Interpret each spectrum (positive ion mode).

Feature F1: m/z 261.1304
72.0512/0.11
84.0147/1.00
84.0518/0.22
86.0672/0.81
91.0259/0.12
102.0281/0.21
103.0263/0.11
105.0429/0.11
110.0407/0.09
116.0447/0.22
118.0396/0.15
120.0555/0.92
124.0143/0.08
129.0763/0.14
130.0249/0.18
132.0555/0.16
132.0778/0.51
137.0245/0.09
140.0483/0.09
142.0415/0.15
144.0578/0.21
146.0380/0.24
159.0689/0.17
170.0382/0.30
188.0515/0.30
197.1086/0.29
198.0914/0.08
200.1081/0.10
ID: By mass alone: 120.0555 C6H6N3+. RT = 0.8 min

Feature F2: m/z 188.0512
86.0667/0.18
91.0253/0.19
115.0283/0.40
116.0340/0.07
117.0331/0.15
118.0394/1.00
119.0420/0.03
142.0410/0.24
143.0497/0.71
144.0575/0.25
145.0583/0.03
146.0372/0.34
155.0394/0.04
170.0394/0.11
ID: Losses from the precursor: H2O to 170.0394. RT = 0.6 min

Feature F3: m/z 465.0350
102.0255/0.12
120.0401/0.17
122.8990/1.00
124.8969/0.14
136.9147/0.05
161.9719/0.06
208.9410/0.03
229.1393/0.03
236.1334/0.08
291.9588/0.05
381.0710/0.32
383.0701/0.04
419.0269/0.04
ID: Reads as inorganic or metal-containing ion. RT = 0.2 min

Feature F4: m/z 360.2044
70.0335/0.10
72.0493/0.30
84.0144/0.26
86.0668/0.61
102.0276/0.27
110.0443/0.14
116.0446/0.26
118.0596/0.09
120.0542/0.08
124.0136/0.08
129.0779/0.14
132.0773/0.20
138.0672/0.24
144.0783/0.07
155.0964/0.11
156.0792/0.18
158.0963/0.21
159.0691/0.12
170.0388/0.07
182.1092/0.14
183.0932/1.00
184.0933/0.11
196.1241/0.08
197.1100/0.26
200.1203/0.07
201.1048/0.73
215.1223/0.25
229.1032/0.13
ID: By mass alone: 158.0963 C11H12N+. RT = 2.3 min

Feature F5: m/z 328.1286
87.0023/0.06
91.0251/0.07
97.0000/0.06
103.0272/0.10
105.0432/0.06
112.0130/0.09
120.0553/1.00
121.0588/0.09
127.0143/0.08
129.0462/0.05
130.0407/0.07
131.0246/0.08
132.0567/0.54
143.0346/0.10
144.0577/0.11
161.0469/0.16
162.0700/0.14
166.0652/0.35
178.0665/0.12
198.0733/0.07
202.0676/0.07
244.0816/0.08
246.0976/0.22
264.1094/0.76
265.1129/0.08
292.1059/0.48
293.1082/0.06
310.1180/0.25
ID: Losses from the precursor: H2O to 310.1180, 2 H2O to 292.1059. By mass alone: 120.0553 C6H6N3+. RT = 0.5 min

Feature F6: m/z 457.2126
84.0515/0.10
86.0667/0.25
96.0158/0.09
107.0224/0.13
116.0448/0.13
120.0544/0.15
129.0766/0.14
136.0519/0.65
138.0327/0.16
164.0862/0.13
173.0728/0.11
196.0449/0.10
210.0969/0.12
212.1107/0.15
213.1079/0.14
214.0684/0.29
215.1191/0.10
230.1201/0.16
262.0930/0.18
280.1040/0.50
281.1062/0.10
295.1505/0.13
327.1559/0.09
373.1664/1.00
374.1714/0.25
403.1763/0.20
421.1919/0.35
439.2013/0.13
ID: Losses from the precursor: H2O to 439.2013, 2 H2O to 421.1919. RT = 1.4 min

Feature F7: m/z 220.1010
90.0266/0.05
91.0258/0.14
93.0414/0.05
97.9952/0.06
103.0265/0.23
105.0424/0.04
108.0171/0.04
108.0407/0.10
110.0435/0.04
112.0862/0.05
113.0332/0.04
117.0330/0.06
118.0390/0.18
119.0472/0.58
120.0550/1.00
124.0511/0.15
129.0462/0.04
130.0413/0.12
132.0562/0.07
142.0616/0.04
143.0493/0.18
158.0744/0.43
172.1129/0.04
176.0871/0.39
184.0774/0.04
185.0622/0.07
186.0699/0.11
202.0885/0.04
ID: No confident match or formula. RT = 0.7 min

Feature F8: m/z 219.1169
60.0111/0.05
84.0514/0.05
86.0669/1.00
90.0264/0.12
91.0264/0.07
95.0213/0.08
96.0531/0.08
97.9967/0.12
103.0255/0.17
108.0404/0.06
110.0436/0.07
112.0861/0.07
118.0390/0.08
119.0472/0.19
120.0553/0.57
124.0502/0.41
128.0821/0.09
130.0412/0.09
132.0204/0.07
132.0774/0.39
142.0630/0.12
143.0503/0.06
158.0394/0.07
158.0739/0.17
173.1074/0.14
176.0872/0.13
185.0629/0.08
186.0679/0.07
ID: No confident match or formula. RT = 0.6 min

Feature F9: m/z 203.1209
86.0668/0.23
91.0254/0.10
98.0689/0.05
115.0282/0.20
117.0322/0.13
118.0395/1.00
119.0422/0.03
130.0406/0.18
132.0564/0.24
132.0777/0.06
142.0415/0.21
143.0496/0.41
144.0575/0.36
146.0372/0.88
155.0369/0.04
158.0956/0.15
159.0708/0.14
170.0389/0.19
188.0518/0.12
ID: Unassigned. RT = 0.5 min

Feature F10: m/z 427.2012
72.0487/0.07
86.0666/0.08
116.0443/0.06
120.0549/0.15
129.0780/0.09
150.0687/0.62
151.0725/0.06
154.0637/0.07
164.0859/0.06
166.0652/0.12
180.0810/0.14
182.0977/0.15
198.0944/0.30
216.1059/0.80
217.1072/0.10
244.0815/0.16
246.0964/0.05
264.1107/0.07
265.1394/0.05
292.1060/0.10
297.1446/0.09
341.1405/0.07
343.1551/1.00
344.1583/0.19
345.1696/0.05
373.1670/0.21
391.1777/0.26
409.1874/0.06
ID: Losses from the precursor: 2 H2O to 391.1777, 3 H2O to 373.1670. By mass alone: 120.0549 C6H6N3+. RT = 2.1 min

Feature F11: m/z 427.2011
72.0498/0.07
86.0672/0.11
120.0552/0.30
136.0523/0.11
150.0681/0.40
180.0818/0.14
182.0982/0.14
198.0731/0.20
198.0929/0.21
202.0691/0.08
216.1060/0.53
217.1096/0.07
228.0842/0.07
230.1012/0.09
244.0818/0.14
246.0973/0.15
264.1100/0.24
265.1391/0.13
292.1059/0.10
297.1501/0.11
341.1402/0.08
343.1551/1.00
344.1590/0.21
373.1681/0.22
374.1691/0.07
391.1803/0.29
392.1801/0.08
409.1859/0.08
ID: Losses from the precursor: 2 H2O to 391.1803, 3 H2O to 373.1681. By mass alone: 120.0552 C6H6N3+. RT = 1.6 min

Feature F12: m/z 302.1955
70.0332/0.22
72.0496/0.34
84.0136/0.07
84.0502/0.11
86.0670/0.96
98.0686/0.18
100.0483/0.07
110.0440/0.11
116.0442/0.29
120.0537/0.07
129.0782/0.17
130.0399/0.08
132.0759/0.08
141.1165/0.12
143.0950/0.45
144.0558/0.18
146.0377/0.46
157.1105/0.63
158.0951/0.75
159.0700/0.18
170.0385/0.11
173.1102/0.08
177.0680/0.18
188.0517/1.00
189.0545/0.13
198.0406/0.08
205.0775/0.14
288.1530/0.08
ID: By mass alone: 130.0399 C7H4N3+. RT = 2.0 min

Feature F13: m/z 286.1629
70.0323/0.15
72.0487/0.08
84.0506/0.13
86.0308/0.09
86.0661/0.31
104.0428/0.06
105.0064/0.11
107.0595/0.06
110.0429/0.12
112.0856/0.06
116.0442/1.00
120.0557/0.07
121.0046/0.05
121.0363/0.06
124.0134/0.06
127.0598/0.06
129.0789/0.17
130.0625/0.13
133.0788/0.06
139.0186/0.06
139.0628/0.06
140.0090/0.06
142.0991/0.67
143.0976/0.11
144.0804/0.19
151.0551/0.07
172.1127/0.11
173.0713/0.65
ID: By mass alone: 172.1127 C12H14N+, 144.0804 C10H10N+. RT = 1.3 min

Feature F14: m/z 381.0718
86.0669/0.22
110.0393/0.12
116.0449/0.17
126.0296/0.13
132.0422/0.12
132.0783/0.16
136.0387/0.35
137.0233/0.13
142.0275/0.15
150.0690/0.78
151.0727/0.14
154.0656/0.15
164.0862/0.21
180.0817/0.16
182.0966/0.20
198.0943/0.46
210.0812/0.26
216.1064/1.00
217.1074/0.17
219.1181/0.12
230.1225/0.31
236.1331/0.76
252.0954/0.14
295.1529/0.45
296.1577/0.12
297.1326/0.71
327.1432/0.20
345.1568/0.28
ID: Reads as inorganic or metal-containing ion. A better scan would help confirm this. RT = 0.3 min

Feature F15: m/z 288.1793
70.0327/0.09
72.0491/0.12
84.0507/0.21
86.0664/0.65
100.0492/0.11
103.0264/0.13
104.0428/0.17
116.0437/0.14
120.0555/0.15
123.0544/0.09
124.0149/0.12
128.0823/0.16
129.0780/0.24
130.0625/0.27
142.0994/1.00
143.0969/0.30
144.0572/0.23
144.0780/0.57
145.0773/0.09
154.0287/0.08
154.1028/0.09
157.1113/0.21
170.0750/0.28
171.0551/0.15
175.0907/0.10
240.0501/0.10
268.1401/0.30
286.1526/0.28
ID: By mass alone: 120.0555 C6H6N3+. RT = 1.9 min

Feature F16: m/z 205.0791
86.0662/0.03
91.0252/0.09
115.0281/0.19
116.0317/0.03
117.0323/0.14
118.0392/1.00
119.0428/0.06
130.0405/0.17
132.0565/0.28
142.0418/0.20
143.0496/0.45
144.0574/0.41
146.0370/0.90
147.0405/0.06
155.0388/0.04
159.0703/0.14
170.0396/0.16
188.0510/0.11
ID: Losses from the precursor: NH3 to 188.0510. RT = 0.7 min

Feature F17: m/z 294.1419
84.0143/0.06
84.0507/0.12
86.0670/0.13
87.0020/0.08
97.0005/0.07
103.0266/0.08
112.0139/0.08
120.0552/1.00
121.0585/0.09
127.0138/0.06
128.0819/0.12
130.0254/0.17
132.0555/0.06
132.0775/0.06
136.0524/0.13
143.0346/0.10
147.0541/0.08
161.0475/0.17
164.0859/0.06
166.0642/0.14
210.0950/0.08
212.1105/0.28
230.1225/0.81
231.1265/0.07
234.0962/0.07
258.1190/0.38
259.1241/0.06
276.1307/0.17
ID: Losses from the precursor: H2O to 276.1307, 2 H2O to 258.1190. RT = 0.5 min

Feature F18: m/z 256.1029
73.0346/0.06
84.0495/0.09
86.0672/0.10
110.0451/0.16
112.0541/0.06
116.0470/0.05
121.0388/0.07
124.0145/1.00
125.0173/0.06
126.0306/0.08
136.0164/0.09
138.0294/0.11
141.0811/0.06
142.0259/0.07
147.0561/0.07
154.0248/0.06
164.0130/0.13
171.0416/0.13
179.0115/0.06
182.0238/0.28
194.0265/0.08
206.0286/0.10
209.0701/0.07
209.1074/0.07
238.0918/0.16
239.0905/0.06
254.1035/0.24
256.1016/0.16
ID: Losses from the precursor: H2O to 238.0918, C6H10O4 to 110.0451. By mass alone: 138.0294 C5H4N3O2+. RT = 2.0 min

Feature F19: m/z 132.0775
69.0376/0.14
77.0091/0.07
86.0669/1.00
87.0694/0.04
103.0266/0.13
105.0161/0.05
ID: C4H10N3O2+; most likely C4H9N3O2 as [M+H]+. No structure assigned. Some main peaks are unassigned, so the spectrum may be mixed. RT = 0.4 min

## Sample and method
Source: Cortinarius bolderensis
Mass spectrometer: impact HD
Sample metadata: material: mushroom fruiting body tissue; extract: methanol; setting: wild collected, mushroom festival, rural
Project: Mount Pisgah Mushrooms 2019 Samples
MassIVE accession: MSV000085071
